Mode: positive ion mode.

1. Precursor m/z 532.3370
strong (>30%): 429.319 496.343 [C24H51NO7P+ (loss of CHNa)] 532.339 [precursor]
medium (5-30%): 146.982 [C2H5NaO4P+] 184.073 327.289 [C20H39O3+] 424.366 473.266 [C22H43NaO7P+ (loss of C3H9N)] 480.328 503.242
weak (<5%): 249.117 339.291 [C21H39O3+] 407.334 415.210 429.240 [C20H39NaO6P+] 478.331 [C24H49NO6P+ (loss of CH3NaO)] 520.255 520.335
Interpretation: Tentative composition C25H52NNaO7P+. RT = 1.7 min.
Candidates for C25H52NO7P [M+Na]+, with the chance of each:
  1-methyl-2-hexadecanoyl-glycero-3-phosphocholine, CCCCCCCCCCCCCCCC(=O)OC(COC)COP(=O)([O-])OCC[N+](C)(C)C (9%)
  1-hexadecanoyl-2-methyl-glycero-3-phosphocholine, CCCCCCCCCCCCCCCC(=O)OCC(COP(=O)([O-])OCC[N+](C)(C)C)OC (7%)
  something else (84%)

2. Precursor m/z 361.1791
strong (>30%): 133.065 [C9H9O+] 189.127 [C13H17O+]
medium (5-30%): 256.226 273.180 285.175 303.183 339.196 361.178 [precursor]
weak (<5%): 129.020 163.078 185.076 339.223 339.247
Interpretation: Tentative composition C22H26NaO3+. Another ion of the same compound would help confirm this. RT = 1.5 min

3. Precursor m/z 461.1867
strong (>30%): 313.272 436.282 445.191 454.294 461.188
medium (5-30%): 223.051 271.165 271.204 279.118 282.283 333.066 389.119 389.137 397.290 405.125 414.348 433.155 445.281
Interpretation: Losses from the precursor: C2H4 to 433.155, C4H8 to 405.125. RT = 1.6 min

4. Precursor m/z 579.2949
strong (>30%): 301.142 [C16H22NaO4+] 531.274 [C31H40NaO6+ (loss of CH4O2)]
medium (5-30%): 263.128 [C15H19O4+] 342.375 397.200 411.182 [C24H27O6+] 531.385 579.290 [precursor]
weak (<5%): 119.086 133.065 235.145 279.126 307.121
Interpretation: Tentative composition C32H44NaO8+. RT = 2.4 min

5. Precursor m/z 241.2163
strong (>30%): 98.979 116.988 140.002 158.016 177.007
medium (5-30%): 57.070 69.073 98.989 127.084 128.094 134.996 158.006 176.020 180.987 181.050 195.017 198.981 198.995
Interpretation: Tentative composition C15H29O2+. Another ion of the same compound would help confirm this. Some main peaks are unassigned, so the spectrum may be mixed. RT = 1.3 min

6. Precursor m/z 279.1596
strong (>30%): 149.024 [C8H5O3+]
medium (5-30%): 121.029 [C7H5O2+] 205.087 [C12H13O3+ (loss of C4H10O)] 279.160 [precursor]
Interpretation: [M+H]+ of C16H22O4; a weak lead is Dibutyl phthalate, CCCCOC(=O)c1ccccc1C(=O)OCCCC or something close to it. RT = 2.2 min.
Candidates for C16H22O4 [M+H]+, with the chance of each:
  Dibutyl phthalate, CCCCOC(=O)c1ccccc1C(=O)OCCCC (41%)
  Octyl hydrogen phthalate, CCCCCCCCOC(=O)c1ccccc1C(=O)O (10%)
  Butyl isobutyl phthalate, CCCCOC(=O)c1ccccc1C(=O)OCC(C)C (9%)
  Diisobutyl phthalate, CC(C)COC(=O)c1ccccc1C(=O)OCC(C)C (8%)
  something else (32%)

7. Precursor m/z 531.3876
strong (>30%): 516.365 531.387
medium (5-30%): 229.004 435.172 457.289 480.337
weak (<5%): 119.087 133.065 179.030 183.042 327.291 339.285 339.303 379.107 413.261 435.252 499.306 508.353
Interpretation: Composition C27H56NaO8+; not identified further. Another ion of the same compound would help confirm this. RT = 1.9 min

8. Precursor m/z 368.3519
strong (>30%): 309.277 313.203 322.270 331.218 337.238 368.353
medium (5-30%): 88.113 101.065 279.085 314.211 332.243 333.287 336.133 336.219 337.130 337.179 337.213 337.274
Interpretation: Losses from the precursor: C3H9N to 309.277. RT = 2.3 min

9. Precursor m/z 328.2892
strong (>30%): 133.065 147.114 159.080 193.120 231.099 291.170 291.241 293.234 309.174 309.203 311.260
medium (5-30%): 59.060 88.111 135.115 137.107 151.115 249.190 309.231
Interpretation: Low-mass fragments fit 59.060 C2H7N2+. RT = 1.4 min

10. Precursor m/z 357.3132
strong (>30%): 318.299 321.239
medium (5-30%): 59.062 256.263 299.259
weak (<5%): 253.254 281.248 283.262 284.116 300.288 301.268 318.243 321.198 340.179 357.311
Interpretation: Tentative composition C20H41N2O3+. Another ion of the same compound would help confirm this. RT = 1.1 min

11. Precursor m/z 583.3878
strong (>30%): 219.174 [C15H23O+] 583.385 [precursor]
medium (5-30%): 283.175 496.422
weak (<5%): 479.397
Interpretation: Tentative composition C33H51N4O5+. RT = 2.5 min.
Candidates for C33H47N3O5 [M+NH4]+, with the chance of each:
  CC(C)(C)c1cc(Cn2c(=O)[nH]c(=O)n(Cc3cc(C(C)(C)C)c(O)c(C(C)(C)C)c3)c2=O)cc(C(C)(C)C)c1O (46%)
  something else (54%)

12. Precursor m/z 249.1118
strong (>30%): 133.065 [C9H9O+]
medium (5-30%): 231.103 [C14H15O3+ (loss of H2O)] 249.110 [precursor]
weak (<5%): 79.055 128.066 143.084 159.118 193.126
Interpretation: Tentative composition C14H17O4+. A better scan would help confirm this. RT = 1.2 min

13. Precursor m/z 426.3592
strong (>30%): 358.368 426.359 [precursor]
medium (5-30%): 85.029 [C4H5O2+] 346.275 [C22H36NO2+ (loss of C3H12O2)]
weak (<5%): 60.083 88.113 283.222 291.232 292.988 323.296 341.095 341.267 367.191 367.288
Interpretation: Tentative composition C25H48NO4+. Class: Fatty Acyls. RT = 1.6 min

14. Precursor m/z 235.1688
strong (>30%): 133.066 [C9H9O+] 189.135 235.170 [precursor]
medium (5-30%): 57.074 135.077 135.083 220.125
weak (<5%): 128.063 163.086 179.108
Interpretation: C15H23O2+; most likely C15H22O2 as [M+H]+. No structure assigned. A better scan would help confirm this. RT = 1.5 min.
Candidates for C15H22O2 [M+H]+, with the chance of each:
  3,5-Ditert-butyl-4-hydroxybenzaldehyde, CC(C)(C)c1cc(C=O)cc(C(C)(C)C)c1O (41%)
  3,5-Di-tert-butylsalicylaldehyde, CC(C)(C)c1cc(C=O)c(O)c(C(C)(C)C)c1 (9%)
  something else (50%)

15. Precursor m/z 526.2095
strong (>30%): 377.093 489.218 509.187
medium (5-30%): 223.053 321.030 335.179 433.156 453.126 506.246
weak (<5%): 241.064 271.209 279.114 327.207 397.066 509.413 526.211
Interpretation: Candidate ion formulas, none certain: C22H38N3NaO6PS+ 0.79. If right, neutral C22H38N3O6PS, [M+Na]+. Assuming C22H38N3NaO6PS+: peaks explained: 509.187 C22H35N2NaO6PS+, 489.218 C22H38N2O6PS+. RT = 2.2 min

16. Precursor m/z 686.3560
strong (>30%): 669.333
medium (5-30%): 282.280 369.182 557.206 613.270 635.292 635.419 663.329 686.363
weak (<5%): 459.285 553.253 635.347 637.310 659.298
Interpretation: Candidate ion formulas, none certain: C41H49N3NaO5+ 0.13; C41H47F3N3O3+ 0.10. RT = 2.6 min

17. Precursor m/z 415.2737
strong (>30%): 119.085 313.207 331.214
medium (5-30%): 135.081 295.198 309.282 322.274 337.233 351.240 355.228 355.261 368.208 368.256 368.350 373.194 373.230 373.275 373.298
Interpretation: Low-mass fragments fit 135.081 C9H11O+, 119.085 C9H11+. RT = 2.3 min

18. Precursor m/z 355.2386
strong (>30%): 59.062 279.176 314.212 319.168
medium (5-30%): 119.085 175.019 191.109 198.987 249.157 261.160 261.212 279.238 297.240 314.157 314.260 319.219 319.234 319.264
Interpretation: Tentative composition C22H31N2O2+. Some main peaks are unassigned, so the spectrum may be mixed. RT = 1.3 min

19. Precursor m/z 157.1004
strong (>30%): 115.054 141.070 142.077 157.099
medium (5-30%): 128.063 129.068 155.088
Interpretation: Losses from the precursor: C3H6 to 115.054. Low-mass fragments fit 141.070 C11H9+, 115.054 C9H7+. RT = 1.5 min

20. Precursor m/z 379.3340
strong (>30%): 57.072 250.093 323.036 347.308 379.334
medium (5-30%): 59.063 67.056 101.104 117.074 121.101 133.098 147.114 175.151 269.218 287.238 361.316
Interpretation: Losses from the precursor: CH4O to 347.308. Low-mass fragments fit 121.101 C9H13+. RT = 2.2 min

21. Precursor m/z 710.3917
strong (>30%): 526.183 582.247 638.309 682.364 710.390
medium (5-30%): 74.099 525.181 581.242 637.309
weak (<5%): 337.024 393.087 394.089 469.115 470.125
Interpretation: Candidate ion formulas, none certain: C40H56NO10+ 0.37. RT = 2.6 min

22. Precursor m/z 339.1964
strong (>30%): 133.065 [C9H9O+] 189.127 [C13H17O+] 273.179
medium (5-30%): 285.175 303.186
weak (<5%): 141.071 142.078 157.101 256.228 267.142 339.201
Interpretation: Tentative composition C22H27O3+. A better scan would help confirm this. RT = 1.5 min

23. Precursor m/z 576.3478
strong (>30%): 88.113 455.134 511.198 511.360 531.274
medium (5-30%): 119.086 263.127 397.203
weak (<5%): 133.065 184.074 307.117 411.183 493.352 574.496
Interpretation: Low-mass fragments fit 119.086 C9H11+, 88.113 C5H14N+. RT = 2.1 min

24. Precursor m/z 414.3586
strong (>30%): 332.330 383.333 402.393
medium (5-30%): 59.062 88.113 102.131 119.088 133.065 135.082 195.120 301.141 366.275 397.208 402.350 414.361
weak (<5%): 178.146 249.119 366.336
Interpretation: Tentative composition C24H48NO4+. Some main peaks are unassigned, so the spectrum may be mixed. RT = 1.4 min

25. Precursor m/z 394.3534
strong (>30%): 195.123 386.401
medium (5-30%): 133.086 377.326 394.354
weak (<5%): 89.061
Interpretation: Composition C21H48NO5+; not identified further. Some main peaks are unassigned, so the spectrum may be mixed. RT = 2.2 min

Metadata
Species: Mus musculus
Material: retinal tissue
Time: 1 year old
Genotype: Abca1/Abcg1 double knockout, rod specific
Dataset: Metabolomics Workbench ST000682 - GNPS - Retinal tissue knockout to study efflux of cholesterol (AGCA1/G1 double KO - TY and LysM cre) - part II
Keywords: Metabolomics Workbench, ST000682, MS analysis
Accession: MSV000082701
